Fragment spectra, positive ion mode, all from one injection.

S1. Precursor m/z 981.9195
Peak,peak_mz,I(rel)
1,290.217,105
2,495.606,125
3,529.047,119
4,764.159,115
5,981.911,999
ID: Tentative composition C63H122NaO5+. Another ion of the same compound would help confirm this.

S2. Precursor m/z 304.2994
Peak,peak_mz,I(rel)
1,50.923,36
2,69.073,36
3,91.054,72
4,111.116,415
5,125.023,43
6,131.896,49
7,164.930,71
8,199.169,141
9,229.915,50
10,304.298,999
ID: No confident formula. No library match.

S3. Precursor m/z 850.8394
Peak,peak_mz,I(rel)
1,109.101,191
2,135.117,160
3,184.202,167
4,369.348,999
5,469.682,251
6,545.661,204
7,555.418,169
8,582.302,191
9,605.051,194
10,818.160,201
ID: No confident formula. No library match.

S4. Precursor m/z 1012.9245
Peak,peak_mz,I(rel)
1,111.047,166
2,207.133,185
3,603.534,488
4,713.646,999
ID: Tentative composition C65H122NO6+.

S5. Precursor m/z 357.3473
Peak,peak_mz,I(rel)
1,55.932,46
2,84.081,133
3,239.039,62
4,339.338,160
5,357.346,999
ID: Tentative composition C21H45N2O2+. A better scan would help confirm this.

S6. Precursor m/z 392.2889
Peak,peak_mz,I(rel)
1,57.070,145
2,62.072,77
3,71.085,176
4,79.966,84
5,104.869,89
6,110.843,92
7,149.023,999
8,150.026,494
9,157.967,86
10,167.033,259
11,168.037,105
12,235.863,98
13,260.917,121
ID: No confident formula. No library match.

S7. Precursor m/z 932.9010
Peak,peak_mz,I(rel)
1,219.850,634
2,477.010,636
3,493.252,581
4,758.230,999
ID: Tentative composition C60H118NO5+. Some main peaks are unassigned, so the spectrum may be mixed.

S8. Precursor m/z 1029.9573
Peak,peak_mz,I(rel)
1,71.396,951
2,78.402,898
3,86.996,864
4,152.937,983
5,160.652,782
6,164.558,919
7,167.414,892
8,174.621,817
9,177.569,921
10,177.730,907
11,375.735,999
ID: Tentative composition C65H125N2O6+. Another ion of the same compound would help confirm this. Some main peaks are unassigned, so the spectrum may be mixed.

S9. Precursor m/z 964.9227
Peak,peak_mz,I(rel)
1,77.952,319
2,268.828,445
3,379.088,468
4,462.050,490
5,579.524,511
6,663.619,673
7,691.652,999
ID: Tentative composition C61H122NO6+.

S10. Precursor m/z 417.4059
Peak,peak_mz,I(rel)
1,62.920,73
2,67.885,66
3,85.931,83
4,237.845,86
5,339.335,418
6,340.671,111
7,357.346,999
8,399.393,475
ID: Losses from the precursor: H2O to 399.393. Candidate ion formulas, none certain: C24H53N2O3+ (62% of fragment height). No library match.

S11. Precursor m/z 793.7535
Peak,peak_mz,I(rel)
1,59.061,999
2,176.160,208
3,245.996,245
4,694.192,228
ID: Tentative composition C53H97N2O2+. Another ion of the same compound would help confirm this. Confidence 0.89.
Annotated peaks: m/z 59.061 C2H7N2+

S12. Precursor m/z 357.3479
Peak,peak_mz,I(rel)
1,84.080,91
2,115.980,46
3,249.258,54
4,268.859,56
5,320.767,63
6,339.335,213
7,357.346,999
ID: Tentative composition C21H45N2O2+. Confidence 0.62.
Annotated peaks: m/z 357.346 precursor; m/z 339.335 C21H43N2O+ (loss of H2O); m/z 84.080 C5H10N+

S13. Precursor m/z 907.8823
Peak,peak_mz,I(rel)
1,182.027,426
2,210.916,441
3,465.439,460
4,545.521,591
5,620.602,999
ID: Tentative composition C57H115N2O5+. Another ion of the same compound would help confirm this.

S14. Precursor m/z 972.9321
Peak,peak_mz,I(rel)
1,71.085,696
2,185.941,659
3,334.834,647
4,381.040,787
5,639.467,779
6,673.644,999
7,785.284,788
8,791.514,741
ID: Tentative composition C63H122NO5+. Some main peaks are unassigned, so the spectrum may be mixed.

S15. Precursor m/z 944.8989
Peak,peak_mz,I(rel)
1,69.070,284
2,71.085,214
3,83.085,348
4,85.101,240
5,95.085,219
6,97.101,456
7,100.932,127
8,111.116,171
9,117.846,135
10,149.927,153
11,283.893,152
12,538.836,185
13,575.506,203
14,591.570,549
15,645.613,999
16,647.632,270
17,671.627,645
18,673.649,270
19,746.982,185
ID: Tentative composition C61H118NO5+.
Annotated peaks: m/z 673.649 C45H85O3+; m/z 647.632 C43H83O3+; m/z 645.613 C43H81O3+; m/z 591.570 C39H75O3+; m/z 111.116 C8H15+; m/z 97.101 C7H13+; m/z 95.085 C7H11+; m/z 85.101 C6H13+; m/z 83.085 C6H11+; m/z 71.085 C5H11+; m/z 69.070 C5H9+

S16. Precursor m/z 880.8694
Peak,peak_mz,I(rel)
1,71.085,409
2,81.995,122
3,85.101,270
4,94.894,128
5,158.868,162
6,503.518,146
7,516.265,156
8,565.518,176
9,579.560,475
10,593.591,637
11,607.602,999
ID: No confident formula. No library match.

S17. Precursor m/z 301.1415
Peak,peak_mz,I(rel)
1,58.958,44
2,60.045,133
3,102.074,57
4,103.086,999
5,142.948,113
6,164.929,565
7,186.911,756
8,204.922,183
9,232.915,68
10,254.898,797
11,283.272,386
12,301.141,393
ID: The ion is C16H22NaO4+. Another ion of the same compound would help confirm this. Some main peaks are unassigned, so the spectrum may be mixed.

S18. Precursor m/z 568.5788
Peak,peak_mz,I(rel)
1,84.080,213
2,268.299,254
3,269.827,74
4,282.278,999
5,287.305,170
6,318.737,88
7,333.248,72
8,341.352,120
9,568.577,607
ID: Candidate ion formulas, none certain: C35H74N3O2+ (76% of fragment height). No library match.

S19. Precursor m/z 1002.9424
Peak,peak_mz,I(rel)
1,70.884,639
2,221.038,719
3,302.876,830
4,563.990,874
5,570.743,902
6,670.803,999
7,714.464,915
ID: Tentative composition C64H124NO6+. Some main peaks are unassigned, so the spectrum may be mixed.

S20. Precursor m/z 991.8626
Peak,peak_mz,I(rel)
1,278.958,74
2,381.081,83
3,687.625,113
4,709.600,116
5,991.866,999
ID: Tentative composition C63H116NaO6+. Another ion of the same compound would help confirm this.

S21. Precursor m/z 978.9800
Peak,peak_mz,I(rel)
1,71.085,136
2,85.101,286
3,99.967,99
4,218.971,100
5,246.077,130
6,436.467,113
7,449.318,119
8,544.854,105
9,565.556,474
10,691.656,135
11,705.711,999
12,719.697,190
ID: No confident formula. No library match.

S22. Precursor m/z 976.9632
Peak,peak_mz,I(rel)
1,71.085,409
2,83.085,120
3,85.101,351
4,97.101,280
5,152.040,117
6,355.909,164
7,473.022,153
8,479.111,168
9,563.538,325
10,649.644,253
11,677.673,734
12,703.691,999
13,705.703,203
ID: Tentative composition C63H126NO5+.
Annotated peaks: m/z 703.691 C47H91O3+; m/z 563.538 C37H71O3+; m/z 97.101 C7H13+; m/z 85.101 C6H13+; m/z 83.085 C6H11+; m/z 71.085 C5H11+

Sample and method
Organism: Homo sapiens
Acquired on: Thermo Q Exactive Orbitrap
Preparation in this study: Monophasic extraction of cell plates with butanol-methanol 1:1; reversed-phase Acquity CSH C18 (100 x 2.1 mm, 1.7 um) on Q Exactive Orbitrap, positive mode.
Sample: material: prostate cancer cells; strain: CWR22res; genotype: THEM6 overexpression; extract: butanol-methanol 1:1; condition: CWR22res_T6_OE
Study: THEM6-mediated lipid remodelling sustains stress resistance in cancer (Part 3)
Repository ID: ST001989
